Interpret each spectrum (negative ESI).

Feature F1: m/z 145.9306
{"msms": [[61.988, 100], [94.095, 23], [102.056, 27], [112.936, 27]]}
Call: Likely inorganic or metal-containing ion. Observed at 4.4 min. Energy setting: 35.

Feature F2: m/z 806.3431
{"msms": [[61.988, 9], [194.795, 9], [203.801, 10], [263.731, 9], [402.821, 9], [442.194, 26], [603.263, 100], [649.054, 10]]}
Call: Ion C32H52N7O17-, likely [M-H]- of C32H53N7O17; structure open. This scan alone may not settle the call. Observed at 4.4 min. Energy setting: 35.
Peaks:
  603.263 = C24H39N6O12-
  442.194 = C18H28N5O8-
Structure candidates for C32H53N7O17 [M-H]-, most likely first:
  CC(=O)NC1C(O)OC(CO)C(O)C1OC(C)C(=O)NC(C)C(=O)NC(CCC(=O)NC(CCCC(N)C(=O)O)C(=O)NC(C)C(=O)NC(C)C(=O)O)C(=O)O, p=0.43
  other, p=0.57

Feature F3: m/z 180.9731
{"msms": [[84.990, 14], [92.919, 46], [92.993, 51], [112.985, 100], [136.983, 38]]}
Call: Likely Trifluoroacetic acid, O=C(O)C(F)(F)F (C2HF3O2, [M-H+HCOONa]-). This ion alone may not settle the call. Observed at 4.4 min. Energy setting: 35.
Peaks:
  136.983 = C2HF3NaO2-
  112.985 = C2F3O2-
  84.990 = CF3O-

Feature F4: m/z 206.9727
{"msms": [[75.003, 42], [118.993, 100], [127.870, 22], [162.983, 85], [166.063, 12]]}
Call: Likely inorganic or metal-containing ion. This scan alone may not settle the call. Observed at 4.4 min. Energy setting: 35.

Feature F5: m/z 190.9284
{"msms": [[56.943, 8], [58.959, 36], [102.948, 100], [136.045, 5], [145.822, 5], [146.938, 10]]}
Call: Likely inorganic or metal-containing ion. Observed at 4.4 min. Energy setting: 35.

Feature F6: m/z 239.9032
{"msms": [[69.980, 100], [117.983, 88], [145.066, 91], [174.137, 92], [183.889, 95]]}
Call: Likely inorganic or metal-containing ion. Observed at 4.4 min. Energy setting: 35.

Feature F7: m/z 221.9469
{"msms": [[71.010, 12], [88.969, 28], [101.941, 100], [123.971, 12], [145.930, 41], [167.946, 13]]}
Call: Likely inorganic or metal-containing ion. Observed at 4.4 min. Energy setting: 35.

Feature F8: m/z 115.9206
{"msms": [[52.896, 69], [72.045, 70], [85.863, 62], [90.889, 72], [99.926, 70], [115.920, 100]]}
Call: Likely inorganic or metal-containing ion. Observed at 4.4 min. Energy setting: 35.

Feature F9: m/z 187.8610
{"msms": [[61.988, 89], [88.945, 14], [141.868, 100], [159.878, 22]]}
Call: Likely inorganic or metal-containing ion. Observed at 4.4 min. Energy setting: 35.

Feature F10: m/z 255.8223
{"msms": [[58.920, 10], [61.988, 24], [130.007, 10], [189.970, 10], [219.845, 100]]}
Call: Likely inorganic or metal-containing ion. Observed at 4.4 min. Energy setting: 35.

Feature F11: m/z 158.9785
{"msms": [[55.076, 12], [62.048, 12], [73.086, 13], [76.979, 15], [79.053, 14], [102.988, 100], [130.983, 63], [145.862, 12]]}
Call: Likely magnesium adduct ion: MgC3H3O6-. This scan alone may not settle the call. Observed at 4.4 min. Energy setting: 35.

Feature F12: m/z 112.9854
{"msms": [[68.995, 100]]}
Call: Likely Trifluoroacetic acid, O=C(O)C(F)(F)F (C2HF3O2, [M-H]-). Class: Carboxylic acids and derivatives. Observed at 4.5 min. Energy setting: 35.
Peaks:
  68.995 = CF3-
Structure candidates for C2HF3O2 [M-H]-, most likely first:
  Trifluoroacetic acid, O=C(O)C(F)(F)F, p=0.81
  other, p=0.19

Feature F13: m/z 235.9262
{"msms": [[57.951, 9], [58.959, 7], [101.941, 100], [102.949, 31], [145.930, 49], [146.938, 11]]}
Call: Likely inorganic or metal-containing ion. Observed at 4.5 min. Energy setting: 35.

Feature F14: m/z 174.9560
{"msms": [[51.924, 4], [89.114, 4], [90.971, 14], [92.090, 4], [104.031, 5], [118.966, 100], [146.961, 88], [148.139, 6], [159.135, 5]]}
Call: Likely calcium adduct ion: CaC3H3O6-. Observed at 4.5 min. Energy setting: 35.

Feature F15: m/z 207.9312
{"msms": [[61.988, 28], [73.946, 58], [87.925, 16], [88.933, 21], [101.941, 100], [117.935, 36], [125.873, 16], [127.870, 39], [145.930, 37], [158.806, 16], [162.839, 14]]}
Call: Likely inorganic or metal-containing ion. Observed at 4.5 min. Energy setting: 35.

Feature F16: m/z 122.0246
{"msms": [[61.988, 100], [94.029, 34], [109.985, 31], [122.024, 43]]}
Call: Tentative composition C6H4NO2-. This scan alone may not settle the call. Some main peaks are unassigned, so the spectrum may be mixed. Observed at 4.5 min. Energy setting: 35.

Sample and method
Source: Vibrio cholerae
Instrument: Thermo Fusion Orbitrap
Study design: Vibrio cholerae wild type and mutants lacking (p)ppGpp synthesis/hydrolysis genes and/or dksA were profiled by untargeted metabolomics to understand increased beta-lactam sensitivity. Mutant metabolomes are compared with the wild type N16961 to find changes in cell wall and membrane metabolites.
Strain: N16961 background
Method: rp neg
Material: bacterial cells
This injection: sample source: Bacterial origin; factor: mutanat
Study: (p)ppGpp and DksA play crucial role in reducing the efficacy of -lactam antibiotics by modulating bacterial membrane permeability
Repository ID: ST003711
